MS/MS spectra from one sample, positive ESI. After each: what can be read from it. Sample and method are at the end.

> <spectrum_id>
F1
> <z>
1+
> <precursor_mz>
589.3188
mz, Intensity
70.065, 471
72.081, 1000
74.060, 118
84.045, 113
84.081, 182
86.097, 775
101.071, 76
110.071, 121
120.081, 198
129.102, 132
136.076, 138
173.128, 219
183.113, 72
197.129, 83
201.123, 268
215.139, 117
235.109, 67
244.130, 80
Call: Fragments with one fitting formula: 120.081 C8H10N+, 110.071 C5H8N3+, 101.071 C4H9N2O+, 86.097 C5H12N+, 84.081 C5H10N+, 84.045 C4H6NO+, 74.060 C3H8NO+, 72.081 C4H10N+, 70.065 C4H8N+. Candidate ion formulas, none certain: C25H45N6O10+ 0.14. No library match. It comes off at 2.9 min.

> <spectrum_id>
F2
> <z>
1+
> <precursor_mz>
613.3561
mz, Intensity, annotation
70.065, 523, C4H8N+
72.081, 367, C4H10N+
84.045, 134, C4H6NO+
84.081, 156, C5H10N+
86.097, 1000, C5H12N+
102.055, 64, C4H8NO2+
110.071, 170, C5H8N3+
120.081, 163, C8H10N+
129.102, 122, C6H13N2O+
136.076, 181, C8H10NO+
143.118, 96, C7H15N2O+
147.113, 69, C6H15N2O2+
155.081, 119, C7H11N2O2+
157.134, 80, C8H17N2O+
159.091, 81, C10H11N2+
187.108, 66, C8H15N2O3+
215.139, 125, C10H19N2O3+
229.155, 87, C11H21N2O3+
Call: Tentative composition C28H49N6O9+. Confidence 0.69. It comes off at 3.0 min.

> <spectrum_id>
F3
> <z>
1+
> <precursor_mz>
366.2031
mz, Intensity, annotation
60.045, 73, C2H6NO+
70.065, 95, C4H8N+
72.081, 66, C4H10N+
84.081, 86, C5H10N+
86.097, 545, C5H12N+
87.055, 77, C3H7N2O+
110.071, 45, C5H8N3+
116.071, 31, 
120.081, 242, C8H10N+
128.107, 39, 
129.102, 34, 
132.102, 30, 
136.076, 32, 
166.086, 155, C9H12NO2+
173.129, 1000, C8H17N2O2+ (loss of C10H11NO3)
174.132, 41, 
201.123, 184, C9H17N2O3+ (loss of C9H11NO2)
207.113, 37, 
Call: Tentatively Ser-Leu-Phe, CC(C)CC(NC(=O)C(N)CO)C(=O)NC(Cc1ccccc1)C(=O)O or a related isomer (C18H27N3O5, [M+H]+). Class: Polypeptides. Confidence 0.53. It comes off at 3.0 min.
Candidates for C18H27N3O5 [M+H]+, with the chance of each: Ser-Leu-Phe, CC(C)CC(NC(=O)C(N)CO)C(=O)NC(Cc1ccccc1)C(=O)O 26%; Ser-Ile-Phe, CCC(C)C(NC(=O)C(N)CO)C(=O)NC(Cc1ccccc1)C(=O)O 7%; something else 67%

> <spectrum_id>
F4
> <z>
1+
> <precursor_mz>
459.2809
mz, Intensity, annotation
70.065, 247, C4H8N+
72.081, 373, C4H10N+
84.045, 65, C4H6NO+
84.081, 91, C5H10N+
86.097, 1000, C5H12N+
110.071, 66, C5H8N3+
120.081, 141, C8H10N+
129.102, 69, C6H13N2O+
136.076, 62, C8H10NO+
141.102, 53, C7H13N2O+
183.114, 52, C9H15N2O2+
186.124, 110, C8H16N3O2+
200.139, 125, C9H18N3O2+
201.124, 115, C9H17N2O3+
214.119, 71, C9H16N3O3+
228.134, 75, C10H18N3O3+
229.118, 56, C10H17N2O4+
231.171, 90, C11H23N2O3+
Call: Tentative composition C21H39N4O7+. Confidence 0.70. It comes off at 3.0 min.

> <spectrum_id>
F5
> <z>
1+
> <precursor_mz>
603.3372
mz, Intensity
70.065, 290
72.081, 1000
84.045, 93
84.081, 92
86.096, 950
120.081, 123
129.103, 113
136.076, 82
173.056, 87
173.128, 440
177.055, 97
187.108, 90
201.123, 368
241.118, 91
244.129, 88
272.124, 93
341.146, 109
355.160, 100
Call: Fragments with one fitting formula: 173.056 C6H9N2O4+, 129.103 C6H13N2O+, 120.081 C8H10N+, 86.096 C5H12N+, 84.081 C5H10N+, 84.045 C4H6NO+, 72.081 C4H10N+, 70.065 C4H8N+. No formula scored well. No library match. It comes off at 3.2 min.

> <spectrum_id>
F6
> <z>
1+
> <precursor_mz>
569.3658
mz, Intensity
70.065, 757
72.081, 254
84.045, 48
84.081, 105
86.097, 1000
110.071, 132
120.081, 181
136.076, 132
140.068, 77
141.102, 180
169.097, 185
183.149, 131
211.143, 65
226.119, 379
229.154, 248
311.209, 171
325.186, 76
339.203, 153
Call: Fragments with one fitting formula: 141.102 C7H13N2O+, 136.076 C8H10NO+, 120.081 C8H10N+, 110.071 C5H8N3+, 86.097 C5H12N+, 84.081 C5H10N+, 72.081 C4H10N+, 70.065 C4H8N+. Candidate ion formulas, none certain: C27H49N6O7+ 0.26. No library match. It comes off at 3.3 min.

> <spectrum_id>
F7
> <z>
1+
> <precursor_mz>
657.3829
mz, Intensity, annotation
70.065, 1000, C4H8N+
72.081, 182, C4H10N+
84.045, 84, C4H6NO+
84.081, 90, C5H10N+
86.097, 886, C5H12N+
120.080, 134, C8H10N+
136.076, 105, C8H10NO+
171.113, 233, C8H15N2O2+
181.097, 540, C9H13N2O2+
187.144, 94, C9H19N2O2+
197.128, 78, C10H17N2O2+
199.108, 340, C9H15N2O3+
201.123, 190, C9H17N2O3+
231.171, 106, C11H23N2O3+
294.181, 148, C15H24N3O3+
409.210, 96, C19H29N4O6+
429.273, 192, 
522.292, 80, C25H40N5O7+ (loss of C5H13NO3)
Call: Tentative composition C30H53N6O10+. This ion alone may not settle the call. Confidence 0.54. It comes off at 3.3 min.

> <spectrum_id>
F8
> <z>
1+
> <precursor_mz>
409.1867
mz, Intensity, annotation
70.065, 780, C4H8N+
72.081, 468, C4H10N+
84.045, 93, C4H6NO+
84.081, 118, C5H10N+
85.040, 210, C3H5N2O+
86.097, 1000, C5H12N+
114.066, 295, C4H8N3O+
116.070, 110, C5H10NO2+
120.081, 674, C8H10N+
132.081, 533, C9H10N+
136.076, 375, C8H10NO+
140.068, 80, 
166.086, 114, C9H12NO2+
187.086, 302, C11H11N2O+
216.114, 523, C12H14N3O+ (loss of C10H11NO3)
235.144, 79, C13H19N2O2+ (loss of C9H6N2O2)
244.109, 354, 
391.211, 88, 
Call: The ion is C22H25N4O4+. This scan alone may not settle the call. Confidence 0.93. It comes off at 3.3 min.
